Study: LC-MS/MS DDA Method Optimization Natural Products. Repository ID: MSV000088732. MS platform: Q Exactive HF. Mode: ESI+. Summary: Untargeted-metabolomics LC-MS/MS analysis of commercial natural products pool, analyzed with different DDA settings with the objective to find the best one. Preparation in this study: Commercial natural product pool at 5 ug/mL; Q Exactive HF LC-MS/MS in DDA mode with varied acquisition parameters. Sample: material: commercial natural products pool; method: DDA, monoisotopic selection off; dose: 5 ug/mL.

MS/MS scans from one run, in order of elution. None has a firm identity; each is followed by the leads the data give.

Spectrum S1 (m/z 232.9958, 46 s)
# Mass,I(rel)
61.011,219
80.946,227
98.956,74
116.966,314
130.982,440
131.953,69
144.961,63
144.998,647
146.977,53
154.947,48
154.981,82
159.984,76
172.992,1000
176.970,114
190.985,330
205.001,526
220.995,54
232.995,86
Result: Reads as inorganic or metal-containing ion. This scan alone may not settle the call.

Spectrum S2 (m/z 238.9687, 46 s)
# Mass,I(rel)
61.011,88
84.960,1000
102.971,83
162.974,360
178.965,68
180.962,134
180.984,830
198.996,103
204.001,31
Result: Reads as inorganic or metal-containing ion.

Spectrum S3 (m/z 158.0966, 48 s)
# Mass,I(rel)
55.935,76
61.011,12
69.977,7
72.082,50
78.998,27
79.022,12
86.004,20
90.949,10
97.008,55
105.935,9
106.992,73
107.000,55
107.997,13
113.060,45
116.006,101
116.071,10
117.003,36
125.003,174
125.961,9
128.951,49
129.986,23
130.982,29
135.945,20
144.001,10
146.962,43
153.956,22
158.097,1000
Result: Not annotated.

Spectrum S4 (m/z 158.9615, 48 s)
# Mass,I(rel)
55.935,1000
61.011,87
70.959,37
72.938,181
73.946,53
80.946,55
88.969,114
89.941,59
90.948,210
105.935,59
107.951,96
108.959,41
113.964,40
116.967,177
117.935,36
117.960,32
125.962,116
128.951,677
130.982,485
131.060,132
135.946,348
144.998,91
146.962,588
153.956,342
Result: Reads as inorganic or metal-containing ion.

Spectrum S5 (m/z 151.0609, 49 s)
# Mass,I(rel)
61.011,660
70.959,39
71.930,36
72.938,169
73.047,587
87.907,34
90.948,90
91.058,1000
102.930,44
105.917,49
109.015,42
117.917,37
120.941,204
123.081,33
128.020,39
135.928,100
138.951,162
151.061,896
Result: Best ion formula, uncertain: C6H15S2+.
Possible structures for C6H15S2 [M]+ (probability): CCC[S+](C)CCS (in silico) (0.17); other (0.83)

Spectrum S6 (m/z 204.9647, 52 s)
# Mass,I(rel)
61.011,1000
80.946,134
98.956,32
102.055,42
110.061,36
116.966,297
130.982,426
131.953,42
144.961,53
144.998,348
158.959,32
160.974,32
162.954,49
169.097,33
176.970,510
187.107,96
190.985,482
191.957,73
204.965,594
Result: Reads as inorganic or metal-containing ion.

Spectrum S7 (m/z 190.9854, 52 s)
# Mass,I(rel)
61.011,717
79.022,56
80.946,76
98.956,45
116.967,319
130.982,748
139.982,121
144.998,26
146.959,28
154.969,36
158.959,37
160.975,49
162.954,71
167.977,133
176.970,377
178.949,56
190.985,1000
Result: Reads as inorganic or metal-containing ion.

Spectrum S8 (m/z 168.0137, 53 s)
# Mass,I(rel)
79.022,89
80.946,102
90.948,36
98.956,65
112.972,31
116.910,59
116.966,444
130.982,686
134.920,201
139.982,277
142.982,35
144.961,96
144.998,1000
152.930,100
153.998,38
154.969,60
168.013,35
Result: Reads as inorganic or metal-containing ion.

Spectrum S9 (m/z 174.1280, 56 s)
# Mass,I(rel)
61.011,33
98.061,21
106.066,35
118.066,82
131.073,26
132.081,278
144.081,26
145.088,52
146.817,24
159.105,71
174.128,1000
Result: Likely 2,2,4-Trimethyl-1,2-dihydroquinoline, CC1=CC(C)(C)Nc2ccccc21 or a close isomer (C12H15N, [M+H]+).
Possible structures for C12H15N [M+H]+ (probability): 2,2,4-Trimethyl-1,2-dihydroquinoline, CC1=CC(C)(C)Nc2ccccc21 (0.43); other (0.57)

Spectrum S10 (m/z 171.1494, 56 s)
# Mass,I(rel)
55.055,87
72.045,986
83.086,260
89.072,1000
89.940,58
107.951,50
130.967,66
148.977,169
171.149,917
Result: Main product ions: 89.072 C3H9N2O+, 72.045 C3H6NO+. Likely formula C9H18N2O ([M+H]+, ion C9H19N2O+).
Possible structures for C9H18N2O [M+H]+ (probability): 3-Cyclohexyl-1,1-dimethylurea, CN(C)C(=O)NC1CCCCC1 (0.14); other (0.86)

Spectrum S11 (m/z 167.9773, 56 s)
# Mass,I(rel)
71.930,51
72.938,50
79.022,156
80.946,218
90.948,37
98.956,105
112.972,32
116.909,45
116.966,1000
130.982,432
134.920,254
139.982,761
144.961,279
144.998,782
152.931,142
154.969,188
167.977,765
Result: Reads as inorganic or metal-containing ion.

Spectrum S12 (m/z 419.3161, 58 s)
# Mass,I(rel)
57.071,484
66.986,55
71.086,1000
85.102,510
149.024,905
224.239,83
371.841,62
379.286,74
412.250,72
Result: Assigned ions: 149.024 C8H5O3+, 85.102 C6H13+, 71.086 C5H11+, 57.071 C4H9+. Likely formula C26H42O4 ([M+H]+, ion C26H43O4+). Class: Benzene and substituted derivatives.
Possible structures for C26H42O4 [M+H]+ (probability): Diisononyl phthalate, CC(C)CCCCCCOC(=O)c1ccccc1C(=O)OCCCCCCC(C)C (0.30); Bis(3,5,5-trimethylhexyl) phthalate, CC(CCOC(=O)c1ccccc1C(=O)OCCC(C)CC(C)(C)C)CC(C)(C)C (0.05); bis(2,4-dimethylheptyl) benzene-1,2-dicarboxylate, CCCC(C)CC(C)COC(=O)c1ccccc1C(=O)OCC(C)CC(C)CCC (0.03); other (0.62)

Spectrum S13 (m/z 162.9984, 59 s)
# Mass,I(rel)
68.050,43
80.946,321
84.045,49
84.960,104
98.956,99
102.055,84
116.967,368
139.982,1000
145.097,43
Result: Reads as inorganic or metal-containing ion.

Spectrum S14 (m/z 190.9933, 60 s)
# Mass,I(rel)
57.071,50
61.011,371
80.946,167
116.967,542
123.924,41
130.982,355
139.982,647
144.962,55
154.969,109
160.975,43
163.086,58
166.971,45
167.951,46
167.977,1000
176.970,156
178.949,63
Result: Reads as inorganic or metal-containing ion.

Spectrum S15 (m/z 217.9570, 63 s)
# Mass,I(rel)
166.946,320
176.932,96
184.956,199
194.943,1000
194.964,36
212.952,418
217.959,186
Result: Reads as inorganic or metal-containing ion.

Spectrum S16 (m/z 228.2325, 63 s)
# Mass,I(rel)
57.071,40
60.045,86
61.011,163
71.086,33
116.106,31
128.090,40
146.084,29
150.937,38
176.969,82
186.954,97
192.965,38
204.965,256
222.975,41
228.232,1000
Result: Best ion formula, uncertain: C14H30NO+.

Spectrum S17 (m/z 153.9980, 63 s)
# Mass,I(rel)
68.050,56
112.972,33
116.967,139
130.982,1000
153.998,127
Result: Reads as inorganic or metal-containing ion.

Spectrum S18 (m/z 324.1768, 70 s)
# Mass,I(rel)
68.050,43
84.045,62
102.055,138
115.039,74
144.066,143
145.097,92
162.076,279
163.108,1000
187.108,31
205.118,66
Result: Peaks explained: 163.108 C6H15N2O3+, 162.076 C6H12NO4+, 144.066 C6H10NO3+, 102.055 C4H8NO2+. Likely formula C12H25N3O7 ([M+H]+, ion C12H26N3O7+). Class: Organooxygen compounds.
Possible structures for C12H25N3O7 [M+H]+ (probability): 4-O-(6-Amino-6-deoxy-glucopyranosyl)-2-deoxy-streptamine, NCC1OC(OC2C(N)CC(N)C(O)C2O)C(O)C(O)C1O (0.27); Paromamine, NC1CC(N)C(OC2OC(CO)C(O)C(O)C2N)C(O)C1O (0.21); Tobramycin, fragment AB or degraded, NC1CC(N)C(OC2OC(CO)C(O)C(N)C2O)C(O)C1O (0.10); other (0.42)

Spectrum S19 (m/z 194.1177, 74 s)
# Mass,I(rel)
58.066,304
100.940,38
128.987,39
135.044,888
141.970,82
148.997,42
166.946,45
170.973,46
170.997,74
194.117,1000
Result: Likely formula C11H15NO2 ([M+H]+, ion C11H16NO2+). This scan alone may not settle the call.
